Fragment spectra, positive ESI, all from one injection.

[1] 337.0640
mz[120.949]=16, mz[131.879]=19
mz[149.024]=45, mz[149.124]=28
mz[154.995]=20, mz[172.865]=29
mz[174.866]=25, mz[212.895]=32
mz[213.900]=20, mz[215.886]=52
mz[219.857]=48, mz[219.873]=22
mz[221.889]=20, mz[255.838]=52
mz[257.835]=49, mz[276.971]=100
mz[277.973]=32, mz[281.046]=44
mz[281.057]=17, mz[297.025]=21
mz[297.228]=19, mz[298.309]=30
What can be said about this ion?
Likely inorganic or metal-containing ion. Estimated probability 0.65. RT 4.8 min.

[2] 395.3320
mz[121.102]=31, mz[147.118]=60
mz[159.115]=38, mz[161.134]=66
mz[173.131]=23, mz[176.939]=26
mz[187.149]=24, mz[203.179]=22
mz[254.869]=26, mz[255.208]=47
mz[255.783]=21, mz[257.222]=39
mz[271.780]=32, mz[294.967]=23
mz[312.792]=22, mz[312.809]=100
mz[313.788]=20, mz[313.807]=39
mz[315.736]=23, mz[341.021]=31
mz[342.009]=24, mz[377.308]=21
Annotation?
No annotation. RT 4.7 min.

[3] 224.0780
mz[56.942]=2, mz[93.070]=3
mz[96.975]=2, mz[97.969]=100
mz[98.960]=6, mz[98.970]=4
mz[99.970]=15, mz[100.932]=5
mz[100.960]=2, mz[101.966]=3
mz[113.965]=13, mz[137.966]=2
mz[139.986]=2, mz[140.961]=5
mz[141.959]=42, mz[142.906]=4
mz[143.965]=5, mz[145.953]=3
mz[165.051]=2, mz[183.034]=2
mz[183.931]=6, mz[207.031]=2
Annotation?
Likely inorganic or metal-containing ion. Estimated probability 0.80. RT 4.6 min.

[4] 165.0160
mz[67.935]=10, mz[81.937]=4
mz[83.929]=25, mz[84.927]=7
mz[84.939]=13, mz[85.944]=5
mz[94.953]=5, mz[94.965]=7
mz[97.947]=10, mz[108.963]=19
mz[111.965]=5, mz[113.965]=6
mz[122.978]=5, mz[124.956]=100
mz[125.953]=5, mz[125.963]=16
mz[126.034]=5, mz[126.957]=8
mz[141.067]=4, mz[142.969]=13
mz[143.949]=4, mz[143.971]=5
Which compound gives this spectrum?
Likely inorganic or metal-containing ion. Estimated probability 0.80. RT 4.8 min.

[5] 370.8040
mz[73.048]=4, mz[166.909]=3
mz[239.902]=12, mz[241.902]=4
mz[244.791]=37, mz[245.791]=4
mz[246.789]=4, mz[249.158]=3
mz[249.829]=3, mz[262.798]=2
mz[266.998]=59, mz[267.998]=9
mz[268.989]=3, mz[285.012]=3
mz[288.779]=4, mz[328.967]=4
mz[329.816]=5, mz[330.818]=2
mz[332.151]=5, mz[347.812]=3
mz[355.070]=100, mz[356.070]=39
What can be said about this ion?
Likely siloxane background ion. Estimated probability 0.95. RT 4.8 min.

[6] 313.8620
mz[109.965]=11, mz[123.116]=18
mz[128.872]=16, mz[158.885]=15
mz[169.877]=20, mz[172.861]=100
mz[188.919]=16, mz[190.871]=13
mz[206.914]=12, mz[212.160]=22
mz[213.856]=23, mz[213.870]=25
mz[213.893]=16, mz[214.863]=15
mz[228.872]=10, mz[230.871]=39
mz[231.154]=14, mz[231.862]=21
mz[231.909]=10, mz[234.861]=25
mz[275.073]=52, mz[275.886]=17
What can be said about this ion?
Likely inorganic or metal-containing ion. Estimated probability 0.65. RT 4.6 min.

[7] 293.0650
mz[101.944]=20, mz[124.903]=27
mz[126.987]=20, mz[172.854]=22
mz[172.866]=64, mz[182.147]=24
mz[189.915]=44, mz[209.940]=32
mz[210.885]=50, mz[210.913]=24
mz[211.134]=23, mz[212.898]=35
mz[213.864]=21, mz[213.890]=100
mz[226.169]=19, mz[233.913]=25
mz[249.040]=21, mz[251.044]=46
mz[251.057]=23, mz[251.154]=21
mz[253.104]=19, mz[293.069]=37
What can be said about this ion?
Likely inorganic or metal-containing ion. Estimated probability 0.65. RT 4.5 min.

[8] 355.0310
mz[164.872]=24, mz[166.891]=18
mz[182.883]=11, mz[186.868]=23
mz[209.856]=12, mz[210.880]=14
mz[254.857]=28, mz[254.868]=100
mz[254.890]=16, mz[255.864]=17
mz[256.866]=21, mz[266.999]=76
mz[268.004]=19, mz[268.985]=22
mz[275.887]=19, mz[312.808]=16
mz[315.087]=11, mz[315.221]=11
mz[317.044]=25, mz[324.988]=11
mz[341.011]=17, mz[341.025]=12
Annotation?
Likely inorganic or metal-containing ion. Estimated probability 0.65. RT 4.9 min.

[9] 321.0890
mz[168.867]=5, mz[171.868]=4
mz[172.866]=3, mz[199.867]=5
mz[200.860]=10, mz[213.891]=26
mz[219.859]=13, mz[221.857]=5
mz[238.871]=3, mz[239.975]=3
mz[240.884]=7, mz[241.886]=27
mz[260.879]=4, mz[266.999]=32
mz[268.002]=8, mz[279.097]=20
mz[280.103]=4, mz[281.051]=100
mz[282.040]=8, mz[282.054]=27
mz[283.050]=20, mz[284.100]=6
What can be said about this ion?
Likely siloxane background ion. This scan alone may not settle the call. Estimated probability 0.93. RT 4.9 min.

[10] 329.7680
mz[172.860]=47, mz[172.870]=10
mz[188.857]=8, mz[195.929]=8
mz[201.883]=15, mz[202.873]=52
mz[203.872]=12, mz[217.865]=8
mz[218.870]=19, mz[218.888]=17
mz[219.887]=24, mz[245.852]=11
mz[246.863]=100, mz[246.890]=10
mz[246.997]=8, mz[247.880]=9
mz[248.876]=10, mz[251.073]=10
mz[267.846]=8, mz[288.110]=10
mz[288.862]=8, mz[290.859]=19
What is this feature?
Likely inorganic or metal-containing ion. Estimated probability 0.65. RT 4.6 min.

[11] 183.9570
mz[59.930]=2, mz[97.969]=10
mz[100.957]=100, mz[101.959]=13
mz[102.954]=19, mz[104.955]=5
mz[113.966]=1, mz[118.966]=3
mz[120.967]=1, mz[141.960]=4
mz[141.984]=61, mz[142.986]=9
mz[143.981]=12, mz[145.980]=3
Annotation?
Likely inorganic or metal-containing ion. Estimated probability 0.80. RT 4.6 min.

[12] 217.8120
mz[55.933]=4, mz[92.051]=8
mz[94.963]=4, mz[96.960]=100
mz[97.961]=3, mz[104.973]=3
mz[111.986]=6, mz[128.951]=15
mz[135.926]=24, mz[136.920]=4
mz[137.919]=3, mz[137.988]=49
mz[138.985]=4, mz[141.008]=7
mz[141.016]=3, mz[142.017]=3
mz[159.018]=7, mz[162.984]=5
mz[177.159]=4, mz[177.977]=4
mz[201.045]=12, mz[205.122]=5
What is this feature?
Likely inorganic or metal-containing ion. Estimated probability 0.80. RT 4.5 min.

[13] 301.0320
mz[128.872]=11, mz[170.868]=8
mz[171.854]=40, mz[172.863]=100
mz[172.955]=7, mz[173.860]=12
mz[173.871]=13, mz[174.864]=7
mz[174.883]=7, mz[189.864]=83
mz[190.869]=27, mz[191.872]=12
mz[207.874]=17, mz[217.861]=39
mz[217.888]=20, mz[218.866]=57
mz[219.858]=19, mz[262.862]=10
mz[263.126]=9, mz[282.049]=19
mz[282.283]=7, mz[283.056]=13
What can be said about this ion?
Likely inorganic or metal-containing ion. Estimated probability 0.80. RT 4.8 min.

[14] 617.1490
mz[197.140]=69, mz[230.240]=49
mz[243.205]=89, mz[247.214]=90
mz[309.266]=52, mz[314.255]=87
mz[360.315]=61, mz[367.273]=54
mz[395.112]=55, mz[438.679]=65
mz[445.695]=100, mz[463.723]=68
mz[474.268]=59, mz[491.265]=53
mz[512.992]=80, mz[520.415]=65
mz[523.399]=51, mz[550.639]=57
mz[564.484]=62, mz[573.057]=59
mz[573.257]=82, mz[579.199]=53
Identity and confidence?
Ion formula probably C27H30NaO15+. This scan alone may not settle the call. RT 4.9 min.

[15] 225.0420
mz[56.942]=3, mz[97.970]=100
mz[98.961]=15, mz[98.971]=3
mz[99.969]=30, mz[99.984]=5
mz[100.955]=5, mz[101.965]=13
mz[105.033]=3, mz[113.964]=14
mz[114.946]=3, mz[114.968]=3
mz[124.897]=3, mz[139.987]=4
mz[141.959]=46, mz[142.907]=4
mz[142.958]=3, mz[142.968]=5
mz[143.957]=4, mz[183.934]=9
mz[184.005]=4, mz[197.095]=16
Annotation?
Likely inorganic or metal-containing ion. Estimated probability 0.80. RT 4.8 min.

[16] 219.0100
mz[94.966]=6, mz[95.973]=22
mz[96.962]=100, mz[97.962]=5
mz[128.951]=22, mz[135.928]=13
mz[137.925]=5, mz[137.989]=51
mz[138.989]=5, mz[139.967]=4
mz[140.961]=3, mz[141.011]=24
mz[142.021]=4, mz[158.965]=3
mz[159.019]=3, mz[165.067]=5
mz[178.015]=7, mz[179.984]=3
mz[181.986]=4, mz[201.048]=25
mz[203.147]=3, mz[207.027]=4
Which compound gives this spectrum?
Likely inorganic or metal-containing ion. Estimated probability 0.80. RT 4.6 min.

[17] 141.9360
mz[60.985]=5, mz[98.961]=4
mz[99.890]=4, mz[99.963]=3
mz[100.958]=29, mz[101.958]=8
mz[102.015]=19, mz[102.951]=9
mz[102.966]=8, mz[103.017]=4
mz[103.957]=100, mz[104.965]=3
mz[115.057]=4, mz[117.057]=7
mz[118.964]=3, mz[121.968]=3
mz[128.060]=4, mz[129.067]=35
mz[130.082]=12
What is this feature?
Likely inorganic or metal-containing ion. Estimated probability 0.80. RT 4.6 min.

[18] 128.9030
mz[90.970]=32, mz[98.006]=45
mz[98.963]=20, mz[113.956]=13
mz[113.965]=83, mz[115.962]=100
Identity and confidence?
Likely inorganic or metal-containing ion. Estimated probability 0.65. RT 4.6 min.

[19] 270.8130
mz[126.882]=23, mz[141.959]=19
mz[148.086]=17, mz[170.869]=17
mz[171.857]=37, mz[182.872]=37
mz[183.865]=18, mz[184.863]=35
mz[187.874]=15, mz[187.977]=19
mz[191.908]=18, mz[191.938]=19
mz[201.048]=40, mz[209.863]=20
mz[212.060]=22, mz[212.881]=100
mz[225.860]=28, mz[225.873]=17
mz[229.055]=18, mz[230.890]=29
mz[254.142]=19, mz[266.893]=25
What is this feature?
Likely inorganic or metal-containing ion. Estimated probability 0.65. RT 4.7 min.

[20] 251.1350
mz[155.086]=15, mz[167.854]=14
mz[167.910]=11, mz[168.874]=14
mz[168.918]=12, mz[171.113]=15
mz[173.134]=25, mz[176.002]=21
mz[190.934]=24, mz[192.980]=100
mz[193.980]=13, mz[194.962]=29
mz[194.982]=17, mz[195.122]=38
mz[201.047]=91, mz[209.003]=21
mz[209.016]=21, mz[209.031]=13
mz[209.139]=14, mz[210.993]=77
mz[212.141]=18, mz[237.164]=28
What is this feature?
No annotation. RT 4.9 min.

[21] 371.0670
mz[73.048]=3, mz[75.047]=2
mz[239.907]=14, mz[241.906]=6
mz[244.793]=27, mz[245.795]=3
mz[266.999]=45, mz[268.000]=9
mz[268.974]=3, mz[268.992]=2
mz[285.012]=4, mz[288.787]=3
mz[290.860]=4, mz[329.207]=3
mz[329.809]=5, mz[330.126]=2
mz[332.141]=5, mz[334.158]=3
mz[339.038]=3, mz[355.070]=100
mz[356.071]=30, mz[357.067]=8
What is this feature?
Likely siloxane background ion. Estimated probability 0.95. RT 4.9 min.

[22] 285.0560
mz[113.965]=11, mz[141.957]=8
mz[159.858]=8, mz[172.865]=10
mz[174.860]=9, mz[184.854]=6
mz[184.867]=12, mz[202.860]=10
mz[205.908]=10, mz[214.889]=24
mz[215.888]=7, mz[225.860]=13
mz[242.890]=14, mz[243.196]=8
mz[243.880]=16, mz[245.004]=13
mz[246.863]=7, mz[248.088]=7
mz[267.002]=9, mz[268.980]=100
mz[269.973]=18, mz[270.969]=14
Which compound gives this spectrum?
Likely inorganic or metal-containing ion. Estimated probability 0.65. RT 4.9 min.

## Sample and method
MS platform: Xevo TQ MS
Study design: Pure cultures of the hyperparasitic fungus Lecanicillium psalliotae were grown on different solid substrates (oats, brown rice, white rice, coffee) to compare their metabolite profiles. Runs include blanks and a pooled QC.
Run details: run type: blank
Data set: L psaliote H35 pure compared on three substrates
Keywords: Hyperparasite fungi
Repository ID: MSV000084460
